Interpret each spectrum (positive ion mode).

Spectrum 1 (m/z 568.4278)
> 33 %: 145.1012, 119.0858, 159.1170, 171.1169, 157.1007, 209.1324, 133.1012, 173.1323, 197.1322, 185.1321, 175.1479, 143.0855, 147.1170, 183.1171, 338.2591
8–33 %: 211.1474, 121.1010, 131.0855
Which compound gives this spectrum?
Fragments with one fitting formula: 173.1323 C13H17+, 171.1169 C13H15+, 159.1170 C12H15+, 157.1007 C12H13+, 147.1170 C11H15+, 145.1012 C11H13+, 143.0855 C11H11+, 133.1012 C10H13+, 131.0855 C10H11+, 121.1010 C9H13+, 119.0858 C9H11+. Observed at 578 s.

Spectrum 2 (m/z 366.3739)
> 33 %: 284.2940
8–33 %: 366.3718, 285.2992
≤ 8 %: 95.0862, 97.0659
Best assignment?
Tentatively N-cyclohexyloctadecanamide, CCCCCCCCCCCCCCCCCC(=O)NC1CCCCC1 or a related isomer (C24H47NO, [M+H]+). Observed at 593 s.
Chance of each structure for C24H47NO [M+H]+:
- 0.66 N-cyclohexyloctadecanamide, CCCCCCCCCCCCCCCCCC(=O)NC1CCCCC1
- 0.34 not listed
Fragment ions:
- 95.0862 C7H11+
- 284.2940 C18H38NO+
- 366.3718 C24H48NO+ precursor

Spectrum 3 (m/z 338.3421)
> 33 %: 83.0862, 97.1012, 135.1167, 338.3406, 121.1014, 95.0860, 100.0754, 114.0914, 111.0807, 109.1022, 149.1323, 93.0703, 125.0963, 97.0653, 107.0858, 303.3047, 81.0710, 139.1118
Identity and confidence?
C22H44NO+; most likely C22H43NO as [M+H]+. No structure assigned. Observed at 603 s.
Fragment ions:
- 83.0862 C6H11+
- 93.0703 C7H9+
- 95.0860 C7H11+
- 97.0653 C6H9O+
- 97.1012 C7H13+
- 100.0754 C5H10NO+
- 107.0858 C8H11+
- 111.0807 C7H11O+
- 114.0914 C6H12NO+
- 121.1014 C9H13+
- 125.0963 C8H13O+
- 135.1167 C10H15+
- 139.1118 C9H15O+
- 149.1323 C11H17+
- 303.3047 C22H39+
- 338.3406 C22H44NO+ precursor

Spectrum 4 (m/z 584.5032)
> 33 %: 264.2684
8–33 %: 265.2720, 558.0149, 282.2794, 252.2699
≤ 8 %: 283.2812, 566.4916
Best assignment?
Candidate ion formulas, none certain: C38H66NO3+ (45% of fragment height). The first would be C38H65NO3 as [M+H]+. Under C38H66NO3+: main product ions: 566.4916 C38H64NO2+, 282.2794 C18H36NO+, 264.2684 C18H34N+. Observed at 606 s.

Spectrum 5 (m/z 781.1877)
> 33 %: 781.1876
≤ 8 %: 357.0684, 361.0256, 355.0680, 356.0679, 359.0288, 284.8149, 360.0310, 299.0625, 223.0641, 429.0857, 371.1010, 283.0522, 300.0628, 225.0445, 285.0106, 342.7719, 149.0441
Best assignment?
Likely siloxane background ion. A better scan would help confirm this. Observed at 616 s.

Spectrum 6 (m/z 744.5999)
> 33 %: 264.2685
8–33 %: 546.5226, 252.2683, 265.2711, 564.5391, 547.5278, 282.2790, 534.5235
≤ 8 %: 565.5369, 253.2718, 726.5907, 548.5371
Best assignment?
Tentatively the lipid HexCer 36:1;O3 (C42H81NO9, [M+H]+). Observed at 623 s.
Fragment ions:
- 252.2683 C17H34N+
- 264.2685 C18H34N+
- 282.2790 C18H36NO+
- 534.5235 C35H68NO2+

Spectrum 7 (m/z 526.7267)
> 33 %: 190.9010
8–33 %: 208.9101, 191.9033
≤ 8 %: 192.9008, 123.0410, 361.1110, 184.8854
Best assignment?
Likely inorganic or metal-containing ion. Observed at 626 s.

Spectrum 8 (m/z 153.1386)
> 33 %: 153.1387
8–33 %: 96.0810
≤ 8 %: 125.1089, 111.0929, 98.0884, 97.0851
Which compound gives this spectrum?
Composition C9H17N2+; not identified further. A better scan would help confirm this. Observed at 632 s.

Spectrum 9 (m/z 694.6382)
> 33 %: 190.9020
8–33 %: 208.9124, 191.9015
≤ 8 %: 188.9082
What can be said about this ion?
Likely inorganic or metal-containing ion. Observed at 638 s.

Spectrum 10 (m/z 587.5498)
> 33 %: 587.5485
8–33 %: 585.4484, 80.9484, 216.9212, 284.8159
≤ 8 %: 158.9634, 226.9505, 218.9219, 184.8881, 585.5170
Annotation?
Likely inorganic or metal-containing ion. Observed at 658 s.

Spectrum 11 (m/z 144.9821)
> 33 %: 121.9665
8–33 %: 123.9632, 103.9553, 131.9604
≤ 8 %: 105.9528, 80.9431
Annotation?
Likely inorganic or metal-containing ion. Observed at 660 s.

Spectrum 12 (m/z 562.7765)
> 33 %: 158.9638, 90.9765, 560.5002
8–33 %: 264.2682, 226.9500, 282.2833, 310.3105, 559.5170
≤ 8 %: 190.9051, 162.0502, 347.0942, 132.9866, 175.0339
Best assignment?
Likely inorganic or metal-containing ion. A better scan would help confirm this. Observed at 666 s.

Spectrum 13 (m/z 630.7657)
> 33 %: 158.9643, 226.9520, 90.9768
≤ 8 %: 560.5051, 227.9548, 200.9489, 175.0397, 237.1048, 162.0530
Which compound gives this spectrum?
Likely inorganic or metal-containing ion. Observed at 669 s.

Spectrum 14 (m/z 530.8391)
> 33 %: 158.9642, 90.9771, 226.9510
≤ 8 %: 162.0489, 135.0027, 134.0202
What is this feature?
Probably not a sample metabolite as such: salt cluster ion, C5H9O12Cl2Na7K+. Observed at 672 s.

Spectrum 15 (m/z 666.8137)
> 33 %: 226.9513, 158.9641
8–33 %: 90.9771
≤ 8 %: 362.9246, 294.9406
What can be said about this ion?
Likely inorganic or metal-containing ion. Observed at 674 s.

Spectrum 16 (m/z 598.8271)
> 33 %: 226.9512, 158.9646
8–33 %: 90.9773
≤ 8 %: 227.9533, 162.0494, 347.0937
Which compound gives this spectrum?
Likely inorganic or metal-containing ion. A better scan would help confirm this. Observed at 680 s.

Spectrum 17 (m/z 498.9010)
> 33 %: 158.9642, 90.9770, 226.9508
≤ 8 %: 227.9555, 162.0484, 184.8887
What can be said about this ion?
Probably not a sample metabolite as such: salt cluster ion, C7H3O10F6Na6+. Observed at 681 s.

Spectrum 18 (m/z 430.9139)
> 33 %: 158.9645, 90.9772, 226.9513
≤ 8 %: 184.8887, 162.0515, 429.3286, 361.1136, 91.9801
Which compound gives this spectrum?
Probably not a sample metabolite as such: salt cluster ion, C6H6O12Na7+. Observed at 686 s.

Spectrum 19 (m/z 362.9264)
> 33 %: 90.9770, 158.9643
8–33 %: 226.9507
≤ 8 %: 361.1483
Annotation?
Likely inorganic or metal-containing ion. Observed at 688 s.

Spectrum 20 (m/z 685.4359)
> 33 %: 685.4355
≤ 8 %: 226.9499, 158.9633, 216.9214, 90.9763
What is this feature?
Composition C42H63NaO4P+; not identified further. Another ion of the same compound would help confirm this. Observed at 688 s.

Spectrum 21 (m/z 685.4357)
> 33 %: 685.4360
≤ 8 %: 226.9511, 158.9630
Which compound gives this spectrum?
Composition C42H63NaO4P+; not identified further. Another ion of the same compound would help confirm this. Observed at 690 s.

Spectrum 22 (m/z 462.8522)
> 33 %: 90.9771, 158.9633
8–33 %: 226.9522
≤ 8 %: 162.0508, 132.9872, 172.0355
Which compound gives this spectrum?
Probably not a sample metabolite as such: salt cluster ion, C4H8O10Cl2Na6K+. Observed at 690 s.

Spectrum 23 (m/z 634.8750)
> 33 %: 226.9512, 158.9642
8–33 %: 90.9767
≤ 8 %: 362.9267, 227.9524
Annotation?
Likely inorganic or metal-containing ion. Observed at 695 s.

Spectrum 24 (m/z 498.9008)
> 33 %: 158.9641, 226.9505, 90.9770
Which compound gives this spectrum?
Probably not a sample metabolite as such: salt cluster ion, C7H3O10F6Na6+. Observed at 705 s.

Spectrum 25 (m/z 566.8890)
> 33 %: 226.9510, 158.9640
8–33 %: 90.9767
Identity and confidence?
Likely inorganic or metal-containing ion. Observed at 705 s.

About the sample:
Source: Kyphosus hawaiiensis
Instrument: maXis
Preparation in this study: Gut section extracts analysed by untargeted LC-MS/MS on a maXis qTOF instrument; extraction blanks included.
Sample: material: gut (foregut or midgut); setting: farmed; treatment: mixed Sargassum and Gracilaria diet
Title: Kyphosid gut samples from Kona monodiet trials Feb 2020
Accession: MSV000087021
